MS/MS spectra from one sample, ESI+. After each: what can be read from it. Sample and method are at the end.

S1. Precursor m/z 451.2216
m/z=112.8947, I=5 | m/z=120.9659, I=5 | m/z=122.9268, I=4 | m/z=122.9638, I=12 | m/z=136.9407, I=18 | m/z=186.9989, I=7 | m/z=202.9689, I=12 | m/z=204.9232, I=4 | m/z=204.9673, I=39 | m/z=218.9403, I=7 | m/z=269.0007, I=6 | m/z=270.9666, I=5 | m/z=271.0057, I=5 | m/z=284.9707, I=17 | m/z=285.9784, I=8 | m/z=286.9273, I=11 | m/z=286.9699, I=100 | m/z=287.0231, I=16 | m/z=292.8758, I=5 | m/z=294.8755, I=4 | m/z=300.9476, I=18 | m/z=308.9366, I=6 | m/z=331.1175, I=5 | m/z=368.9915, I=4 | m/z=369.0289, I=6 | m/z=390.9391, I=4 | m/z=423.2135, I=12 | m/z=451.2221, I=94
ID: Best ion formula, uncertain: C25H28N6NaO+. This ion alone may not settle the call. It comes off at 0.4 min.

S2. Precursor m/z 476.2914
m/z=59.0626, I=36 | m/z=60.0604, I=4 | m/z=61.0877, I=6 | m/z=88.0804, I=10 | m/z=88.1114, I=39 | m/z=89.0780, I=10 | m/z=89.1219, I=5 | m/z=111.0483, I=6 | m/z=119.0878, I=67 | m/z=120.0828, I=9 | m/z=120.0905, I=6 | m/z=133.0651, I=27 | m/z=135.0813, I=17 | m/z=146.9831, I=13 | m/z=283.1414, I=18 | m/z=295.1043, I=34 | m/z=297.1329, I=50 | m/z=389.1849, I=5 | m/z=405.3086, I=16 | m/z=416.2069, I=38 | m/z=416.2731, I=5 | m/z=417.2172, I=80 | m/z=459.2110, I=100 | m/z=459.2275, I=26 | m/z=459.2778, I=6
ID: Neutral losses: C3H9N to 417.2172. By mass alone: 135.0813 C9H11O+, 88.1114 C5H14N+. No confident formula. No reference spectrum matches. It comes off at 0.5 min.

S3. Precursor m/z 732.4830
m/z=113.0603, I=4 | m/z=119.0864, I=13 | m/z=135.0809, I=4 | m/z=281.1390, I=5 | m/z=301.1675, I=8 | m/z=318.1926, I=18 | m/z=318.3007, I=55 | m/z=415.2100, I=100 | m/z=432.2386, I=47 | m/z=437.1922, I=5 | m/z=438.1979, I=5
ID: By mass alone: 119.0864 C9H11+. Ranked ion formulas (unconfirmed): C38H71NO10P+ (88% of fragment height). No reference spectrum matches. It comes off at 0.6 min.

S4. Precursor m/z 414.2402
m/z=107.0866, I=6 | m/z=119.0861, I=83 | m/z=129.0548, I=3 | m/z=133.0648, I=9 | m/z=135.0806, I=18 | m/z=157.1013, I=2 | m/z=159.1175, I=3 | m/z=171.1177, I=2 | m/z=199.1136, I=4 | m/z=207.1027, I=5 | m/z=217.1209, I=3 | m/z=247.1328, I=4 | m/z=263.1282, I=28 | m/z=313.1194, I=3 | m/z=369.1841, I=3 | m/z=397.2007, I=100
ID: By mass alone: 119.0861 C9H11+, 107.0866 C8H11+. No confident formula. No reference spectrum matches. It comes off at 0.8 min.

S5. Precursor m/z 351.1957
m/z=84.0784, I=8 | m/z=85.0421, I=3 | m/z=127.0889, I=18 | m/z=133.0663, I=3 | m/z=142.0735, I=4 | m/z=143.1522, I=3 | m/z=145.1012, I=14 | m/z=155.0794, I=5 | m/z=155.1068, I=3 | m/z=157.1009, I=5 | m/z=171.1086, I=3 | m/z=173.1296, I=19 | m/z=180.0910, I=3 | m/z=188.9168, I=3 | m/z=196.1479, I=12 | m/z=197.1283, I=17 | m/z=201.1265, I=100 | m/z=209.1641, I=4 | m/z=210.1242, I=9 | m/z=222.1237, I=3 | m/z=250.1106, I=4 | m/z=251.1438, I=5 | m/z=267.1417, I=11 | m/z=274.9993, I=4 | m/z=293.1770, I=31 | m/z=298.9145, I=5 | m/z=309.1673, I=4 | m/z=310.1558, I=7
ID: By mass alone: 157.1009 C12H13+, 145.1012 C11H13+. No confident formula. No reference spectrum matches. It comes off at 1.6 min.

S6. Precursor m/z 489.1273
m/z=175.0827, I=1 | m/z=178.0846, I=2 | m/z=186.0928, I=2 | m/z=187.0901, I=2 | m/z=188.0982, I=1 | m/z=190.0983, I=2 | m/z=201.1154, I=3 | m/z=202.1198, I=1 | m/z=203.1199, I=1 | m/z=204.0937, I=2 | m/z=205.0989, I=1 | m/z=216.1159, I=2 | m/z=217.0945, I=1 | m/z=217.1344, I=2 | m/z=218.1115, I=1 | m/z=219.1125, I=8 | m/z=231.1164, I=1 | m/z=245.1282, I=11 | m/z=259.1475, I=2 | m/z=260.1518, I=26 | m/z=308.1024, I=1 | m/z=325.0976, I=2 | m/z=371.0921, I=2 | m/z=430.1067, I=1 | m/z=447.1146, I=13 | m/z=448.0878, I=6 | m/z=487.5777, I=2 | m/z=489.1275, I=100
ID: Likely C=CCN(CC=C)c1cc(NC(C)=O)c(N=Nc2c(Cl)cc([N+](=O)[O-])cc2[N+](=O)[O-])cc1OC (C21H21ClN6O6, [M+H]+). It comes off at 1.8 min.

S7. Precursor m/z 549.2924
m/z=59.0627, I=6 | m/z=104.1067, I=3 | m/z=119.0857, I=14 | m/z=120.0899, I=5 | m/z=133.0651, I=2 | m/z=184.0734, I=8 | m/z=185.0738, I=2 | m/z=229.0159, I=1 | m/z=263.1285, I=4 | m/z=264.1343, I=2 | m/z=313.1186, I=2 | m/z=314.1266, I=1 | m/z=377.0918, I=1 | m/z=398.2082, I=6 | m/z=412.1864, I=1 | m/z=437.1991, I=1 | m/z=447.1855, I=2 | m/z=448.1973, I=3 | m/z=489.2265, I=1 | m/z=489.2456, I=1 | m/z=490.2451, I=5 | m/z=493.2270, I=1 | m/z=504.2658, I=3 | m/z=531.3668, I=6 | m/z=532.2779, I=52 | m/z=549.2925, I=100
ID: By mass alone: 119.0857 C9H11+, 104.1067 C5H14NO+. No confident formula. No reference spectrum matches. It comes off at 1.9 min.

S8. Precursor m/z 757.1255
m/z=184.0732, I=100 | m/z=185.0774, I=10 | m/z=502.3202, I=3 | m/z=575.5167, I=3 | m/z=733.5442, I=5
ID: Ranked ion formulas (unconfirmed): C32H30NaO20+ (50% of fragment height). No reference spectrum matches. It comes off at 6.3 min.

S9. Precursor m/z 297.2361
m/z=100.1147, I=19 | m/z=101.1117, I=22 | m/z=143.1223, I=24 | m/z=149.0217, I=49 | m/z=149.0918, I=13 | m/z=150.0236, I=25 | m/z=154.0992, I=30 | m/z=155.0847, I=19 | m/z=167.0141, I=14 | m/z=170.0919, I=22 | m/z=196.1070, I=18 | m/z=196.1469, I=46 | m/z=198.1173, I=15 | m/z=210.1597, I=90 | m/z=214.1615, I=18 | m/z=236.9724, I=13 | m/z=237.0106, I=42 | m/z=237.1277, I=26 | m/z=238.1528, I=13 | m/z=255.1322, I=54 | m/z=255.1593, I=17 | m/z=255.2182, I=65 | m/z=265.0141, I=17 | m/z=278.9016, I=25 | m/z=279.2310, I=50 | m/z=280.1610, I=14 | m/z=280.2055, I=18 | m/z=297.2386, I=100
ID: No confident formula. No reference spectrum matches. It comes off at 9.3 min.

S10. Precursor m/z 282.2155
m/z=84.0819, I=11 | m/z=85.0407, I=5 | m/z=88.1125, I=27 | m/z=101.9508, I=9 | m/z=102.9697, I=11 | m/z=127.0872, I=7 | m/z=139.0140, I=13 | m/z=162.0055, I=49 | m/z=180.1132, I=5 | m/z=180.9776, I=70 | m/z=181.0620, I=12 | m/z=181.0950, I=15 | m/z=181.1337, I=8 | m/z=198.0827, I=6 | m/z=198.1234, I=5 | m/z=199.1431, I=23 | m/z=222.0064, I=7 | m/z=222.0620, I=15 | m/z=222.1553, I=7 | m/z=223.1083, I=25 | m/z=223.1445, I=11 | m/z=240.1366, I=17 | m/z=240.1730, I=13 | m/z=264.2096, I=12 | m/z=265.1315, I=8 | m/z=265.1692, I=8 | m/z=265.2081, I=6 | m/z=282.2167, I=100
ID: By mass alone: 88.1125 C5H14N+, 84.0819 C5H10N+. Often a marker: 84.0819 (lysine or pipecolate immonium); isomers are possible. No confident formula. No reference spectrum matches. It comes off at 13.0 min.

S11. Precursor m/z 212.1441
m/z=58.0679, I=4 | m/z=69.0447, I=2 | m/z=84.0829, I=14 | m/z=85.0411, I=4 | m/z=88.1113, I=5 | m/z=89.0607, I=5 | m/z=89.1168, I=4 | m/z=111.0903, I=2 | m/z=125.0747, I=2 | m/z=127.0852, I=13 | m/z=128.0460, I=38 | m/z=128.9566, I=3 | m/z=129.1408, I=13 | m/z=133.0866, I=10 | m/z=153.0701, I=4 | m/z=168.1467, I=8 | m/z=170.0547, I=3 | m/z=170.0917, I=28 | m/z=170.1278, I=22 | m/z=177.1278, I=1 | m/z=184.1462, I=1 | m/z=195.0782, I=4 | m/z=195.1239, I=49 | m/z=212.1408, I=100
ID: By mass alone: 88.1113 C5H14N+. No confident formula. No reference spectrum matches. It comes off at 13.9 min.

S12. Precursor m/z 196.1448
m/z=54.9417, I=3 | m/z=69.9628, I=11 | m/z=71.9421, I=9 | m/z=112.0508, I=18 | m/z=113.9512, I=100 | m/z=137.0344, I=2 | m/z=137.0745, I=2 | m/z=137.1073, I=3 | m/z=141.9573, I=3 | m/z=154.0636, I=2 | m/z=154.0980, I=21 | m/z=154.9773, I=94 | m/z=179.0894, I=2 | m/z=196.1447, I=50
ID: Best ion formula, uncertain: C10H18N3O+. This ion alone may not settle the call. Much of the strong signal is not assigned to this ion. It comes off at 14.4 min.

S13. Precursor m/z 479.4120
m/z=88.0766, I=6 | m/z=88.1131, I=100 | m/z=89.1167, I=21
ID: By mass alone: 88.1131 C5H14N+, 88.0766 C4H10NO+. No confident formula. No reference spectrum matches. It comes off at 17.6 min.

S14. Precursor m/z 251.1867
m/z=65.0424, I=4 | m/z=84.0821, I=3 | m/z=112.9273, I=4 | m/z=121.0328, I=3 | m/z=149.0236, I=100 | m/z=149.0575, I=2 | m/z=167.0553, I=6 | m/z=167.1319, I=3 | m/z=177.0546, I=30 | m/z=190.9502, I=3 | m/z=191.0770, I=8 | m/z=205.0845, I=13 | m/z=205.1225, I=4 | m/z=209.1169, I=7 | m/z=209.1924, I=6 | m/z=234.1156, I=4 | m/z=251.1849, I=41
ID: Best ion formula, uncertain: C12H27O5+. The call may need more than this one scan. Much of the strong signal is not assigned to this ion. It comes off at 18.3 min.

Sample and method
Sample origin: Homo sapiens
Study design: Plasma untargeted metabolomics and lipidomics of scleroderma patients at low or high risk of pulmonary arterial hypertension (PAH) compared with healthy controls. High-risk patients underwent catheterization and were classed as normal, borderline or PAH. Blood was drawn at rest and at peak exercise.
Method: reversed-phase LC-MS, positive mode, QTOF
Material: plasma
Treatment: peak exercise
Clinical group: scleroderma, low risk of PAH
Title: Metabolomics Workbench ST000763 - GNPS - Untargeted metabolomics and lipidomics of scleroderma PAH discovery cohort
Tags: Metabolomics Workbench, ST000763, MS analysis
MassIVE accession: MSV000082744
